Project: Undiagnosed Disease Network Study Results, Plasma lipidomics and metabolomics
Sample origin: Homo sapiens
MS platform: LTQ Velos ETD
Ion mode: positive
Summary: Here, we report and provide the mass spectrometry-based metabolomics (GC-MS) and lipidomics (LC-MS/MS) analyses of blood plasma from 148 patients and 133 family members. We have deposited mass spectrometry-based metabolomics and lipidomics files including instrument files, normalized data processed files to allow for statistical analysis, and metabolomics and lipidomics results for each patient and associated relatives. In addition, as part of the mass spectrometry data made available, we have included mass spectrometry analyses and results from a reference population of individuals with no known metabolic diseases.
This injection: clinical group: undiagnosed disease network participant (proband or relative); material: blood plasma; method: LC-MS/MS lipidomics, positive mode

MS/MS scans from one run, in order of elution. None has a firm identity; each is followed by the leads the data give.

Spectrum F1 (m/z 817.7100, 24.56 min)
184.0165 , 10000 = C7H7NO3P+; 185.0105 , 389;
757.5900 , 349; 758.5662 , 630;
799.6508 , 1586
Interpretation: Ion C47H98N2O6P+, likely [M+H]+ of C47H97N2O6P; structure open. Class: Sphingolipids. A better scan would help confirm this.

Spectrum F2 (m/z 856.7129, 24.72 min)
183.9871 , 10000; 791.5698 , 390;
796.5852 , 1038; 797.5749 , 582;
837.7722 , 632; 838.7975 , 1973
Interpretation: Best ion formula, uncertain: C50H99NO7P+. A better scan would help confirm this.

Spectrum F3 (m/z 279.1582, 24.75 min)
149.0232 , 10000 = C8H5O3+
Interpretation: Ion C16H23O4+, likely [M+H]+ of C16H22O4; structure open. Class: Benzene and substituted derivatives.
Possible structures for C16H22O4 [M+H]+ (probability): Dibutyl phthalate, CCCCOC(=O)c1ccccc1C(=O)OCCCC (27%); Diisobutyl phthalate, CC(C)COC(=O)c1ccccc1C(=O)OCC(C)C (7%); Octyl hydrogen phthalate, CCCCCCCCOC(=O)c1ccccc1C(=O)O (7%); other (59%)

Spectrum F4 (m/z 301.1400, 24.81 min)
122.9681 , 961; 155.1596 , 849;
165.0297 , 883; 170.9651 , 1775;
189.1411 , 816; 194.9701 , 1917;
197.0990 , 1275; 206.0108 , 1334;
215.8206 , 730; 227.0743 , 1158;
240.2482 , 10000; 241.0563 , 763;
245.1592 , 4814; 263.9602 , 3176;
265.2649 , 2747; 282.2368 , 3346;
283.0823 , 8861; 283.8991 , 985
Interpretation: Composition C16H22NaO4+; not identified further. Another ion of the same compound would help confirm this.

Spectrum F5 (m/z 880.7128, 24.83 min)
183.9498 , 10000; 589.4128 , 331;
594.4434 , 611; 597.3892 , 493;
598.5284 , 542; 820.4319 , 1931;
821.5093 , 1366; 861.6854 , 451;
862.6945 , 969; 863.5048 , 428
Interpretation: Best ion formula, uncertain: C52H99NO7P+. A better scan would help confirm this.

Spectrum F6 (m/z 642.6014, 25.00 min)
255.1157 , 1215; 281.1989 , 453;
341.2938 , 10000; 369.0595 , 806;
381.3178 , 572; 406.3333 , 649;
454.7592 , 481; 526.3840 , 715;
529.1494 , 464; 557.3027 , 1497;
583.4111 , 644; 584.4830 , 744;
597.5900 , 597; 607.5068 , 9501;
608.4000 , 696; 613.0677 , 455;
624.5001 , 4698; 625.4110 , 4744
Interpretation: Best ion formula, uncertain: C39H80NO5+.

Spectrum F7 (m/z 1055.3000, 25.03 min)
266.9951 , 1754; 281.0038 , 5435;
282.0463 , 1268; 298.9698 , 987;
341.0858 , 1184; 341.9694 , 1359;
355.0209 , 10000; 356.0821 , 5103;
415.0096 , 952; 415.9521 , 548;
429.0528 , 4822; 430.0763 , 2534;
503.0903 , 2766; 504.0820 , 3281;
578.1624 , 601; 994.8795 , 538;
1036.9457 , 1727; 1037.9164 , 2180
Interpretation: Likely siloxane background ion. A better scan would help confirm this.

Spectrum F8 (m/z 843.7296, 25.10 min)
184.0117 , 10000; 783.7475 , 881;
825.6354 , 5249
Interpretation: Best ion formula, uncertain: C49H100N2O6P+. A better scan would help confirm this.

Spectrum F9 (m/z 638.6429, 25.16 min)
266.2844 , 1635 = C18H36N+; 284.2947 , 3279 = C18H38NO+;
302.3053 , 677 = C18H40NO2+; 354.3730 , 1527 = C23H48NO+;
602.6235 , 652 = C41H80NO+ (2 H2O lost); 620.6335 , 10000 = C41H82NO2+ (H2O lost)
Interpretation: Probably Cer 41:0;O2, C41H83NO3, as [M+H]+.

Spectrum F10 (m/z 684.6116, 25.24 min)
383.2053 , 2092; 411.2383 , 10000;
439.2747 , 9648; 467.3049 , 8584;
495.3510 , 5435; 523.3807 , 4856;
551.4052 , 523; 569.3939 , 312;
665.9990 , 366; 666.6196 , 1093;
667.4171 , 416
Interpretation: Composition C41H82NO6+; not identified further. A better scan would help confirm this. Much of the strong signal is not assigned to this ion.

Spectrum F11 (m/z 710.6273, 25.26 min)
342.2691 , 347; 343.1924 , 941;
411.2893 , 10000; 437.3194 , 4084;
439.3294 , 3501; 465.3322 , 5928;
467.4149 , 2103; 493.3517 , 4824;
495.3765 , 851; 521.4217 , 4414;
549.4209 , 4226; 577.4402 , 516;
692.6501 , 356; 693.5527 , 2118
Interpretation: Composition C43H84NO6+; not identified further. A better scan would help confirm this. Much of the strong signal is not assigned to this ion.

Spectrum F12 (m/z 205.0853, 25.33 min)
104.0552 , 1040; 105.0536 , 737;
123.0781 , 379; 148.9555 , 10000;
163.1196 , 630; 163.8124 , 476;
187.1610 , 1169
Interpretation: Best ion formula, uncertain: C12H13O3+. A better scan would help confirm this. Much of the strong signal is not assigned to this ion.

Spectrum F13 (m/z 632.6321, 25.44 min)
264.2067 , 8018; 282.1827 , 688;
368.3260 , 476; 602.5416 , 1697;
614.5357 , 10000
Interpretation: Composition C42H82NO2+; not identified further. A better scan would help confirm this. Much of the strong signal is not assigned to this ion.

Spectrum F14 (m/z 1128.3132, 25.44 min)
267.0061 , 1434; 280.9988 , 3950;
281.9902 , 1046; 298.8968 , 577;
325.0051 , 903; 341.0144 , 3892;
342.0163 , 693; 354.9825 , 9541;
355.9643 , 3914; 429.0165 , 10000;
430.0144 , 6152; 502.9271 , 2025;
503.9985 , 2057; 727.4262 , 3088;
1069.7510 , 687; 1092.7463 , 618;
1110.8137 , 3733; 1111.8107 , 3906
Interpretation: Likely siloxane background ion. A better scan would help confirm this.

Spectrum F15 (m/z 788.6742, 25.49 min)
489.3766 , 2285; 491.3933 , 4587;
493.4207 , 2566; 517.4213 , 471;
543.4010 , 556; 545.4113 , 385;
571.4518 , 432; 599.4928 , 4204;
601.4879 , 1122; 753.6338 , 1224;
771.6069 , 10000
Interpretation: Composition C49H90NO6+; not identified further.

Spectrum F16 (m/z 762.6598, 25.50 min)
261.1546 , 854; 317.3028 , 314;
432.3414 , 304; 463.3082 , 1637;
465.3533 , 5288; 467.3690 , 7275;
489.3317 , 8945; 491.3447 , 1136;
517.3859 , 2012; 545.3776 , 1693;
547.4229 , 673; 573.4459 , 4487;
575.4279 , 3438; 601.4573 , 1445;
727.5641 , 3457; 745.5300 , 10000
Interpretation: Composition C47H88NO6+; not identified further. A better scan would help confirm this. Much of the strong signal is not assigned to this ion.

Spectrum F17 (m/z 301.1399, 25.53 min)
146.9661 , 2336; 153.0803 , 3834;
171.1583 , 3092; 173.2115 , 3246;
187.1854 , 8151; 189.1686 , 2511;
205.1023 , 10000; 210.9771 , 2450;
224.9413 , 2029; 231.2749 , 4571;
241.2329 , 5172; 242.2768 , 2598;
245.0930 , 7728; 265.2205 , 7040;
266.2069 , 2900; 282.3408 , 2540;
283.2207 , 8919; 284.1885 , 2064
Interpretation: Best ion formula, uncertain: C16H22NaO4+. A better scan would help confirm this.

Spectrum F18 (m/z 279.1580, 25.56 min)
149.0231 , 10000 = C8H5O3+
Interpretation: Ion C16H23O4+, likely [M+H]+ of C16H22O4; structure open. Class: Benzene and substituted derivatives.
Possible structures for C16H22O4 [M+H]+ (probability): Dibutyl phthalate, CCCCOC(=O)c1ccccc1C(=O)OCCCC (27%); Diisobutyl phthalate, CC(C)COC(=O)c1ccccc1C(=O)OCC(C)C (7%); Octyl hydrogen phthalate, CCCCCCCCOC(=O)c1ccccc1C(=O)O (6%); other (60%)

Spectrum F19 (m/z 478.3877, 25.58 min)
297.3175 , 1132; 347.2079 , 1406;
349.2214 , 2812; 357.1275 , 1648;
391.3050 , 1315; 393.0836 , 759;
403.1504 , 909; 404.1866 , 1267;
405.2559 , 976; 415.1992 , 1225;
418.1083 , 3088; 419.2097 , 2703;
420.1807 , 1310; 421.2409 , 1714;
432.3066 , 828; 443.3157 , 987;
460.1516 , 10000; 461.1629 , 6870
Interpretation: Best ion formula, uncertain: C29H52NO4+. Much of the strong signal is not assigned to this ion.

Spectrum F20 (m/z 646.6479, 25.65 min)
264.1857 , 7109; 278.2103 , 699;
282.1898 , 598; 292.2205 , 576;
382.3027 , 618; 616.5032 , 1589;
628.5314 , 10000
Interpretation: Composition C43H84NO2+; not identified further. A better scan would help confirm this. Much of the strong signal is not assigned to this ion.

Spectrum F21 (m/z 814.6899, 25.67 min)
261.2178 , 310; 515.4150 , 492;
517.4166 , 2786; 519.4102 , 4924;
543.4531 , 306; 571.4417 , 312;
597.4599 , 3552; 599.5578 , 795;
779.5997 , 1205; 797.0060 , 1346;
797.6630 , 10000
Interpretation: Composition C51H92NO6+; not identified further. A better scan would help confirm this.

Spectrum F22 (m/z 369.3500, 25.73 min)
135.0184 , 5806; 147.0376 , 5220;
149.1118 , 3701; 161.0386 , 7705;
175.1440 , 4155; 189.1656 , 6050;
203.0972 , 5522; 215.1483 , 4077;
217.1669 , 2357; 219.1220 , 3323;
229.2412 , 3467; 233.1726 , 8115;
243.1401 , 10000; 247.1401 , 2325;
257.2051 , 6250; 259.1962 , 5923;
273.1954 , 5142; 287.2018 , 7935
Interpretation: Composition C27H45+; not identified further. A better scan would help confirm this. Much of the strong signal is not assigned to this ion.

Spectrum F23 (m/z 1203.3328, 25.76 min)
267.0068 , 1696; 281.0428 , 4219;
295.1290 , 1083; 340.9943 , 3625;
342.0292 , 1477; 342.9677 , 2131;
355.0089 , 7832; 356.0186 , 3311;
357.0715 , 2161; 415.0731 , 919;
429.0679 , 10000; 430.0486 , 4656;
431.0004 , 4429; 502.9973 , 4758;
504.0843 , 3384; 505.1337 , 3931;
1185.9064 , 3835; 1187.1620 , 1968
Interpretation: Likely siloxane background ion. A better scan would help confirm this.

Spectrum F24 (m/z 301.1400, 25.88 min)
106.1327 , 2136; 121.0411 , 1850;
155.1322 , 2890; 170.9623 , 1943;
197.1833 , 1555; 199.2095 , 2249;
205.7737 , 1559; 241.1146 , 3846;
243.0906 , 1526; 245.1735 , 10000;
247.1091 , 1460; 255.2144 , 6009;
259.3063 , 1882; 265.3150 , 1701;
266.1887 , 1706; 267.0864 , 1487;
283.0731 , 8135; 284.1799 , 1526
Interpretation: Best ion formula, uncertain: C16H22NaO4+. A better scan would help confirm this.

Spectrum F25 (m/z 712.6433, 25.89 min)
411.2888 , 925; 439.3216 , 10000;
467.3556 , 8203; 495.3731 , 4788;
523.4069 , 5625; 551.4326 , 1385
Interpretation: Composition C43H86NO6+; not identified further. A better scan would help confirm this. Much of the strong signal is not assigned to this ion.
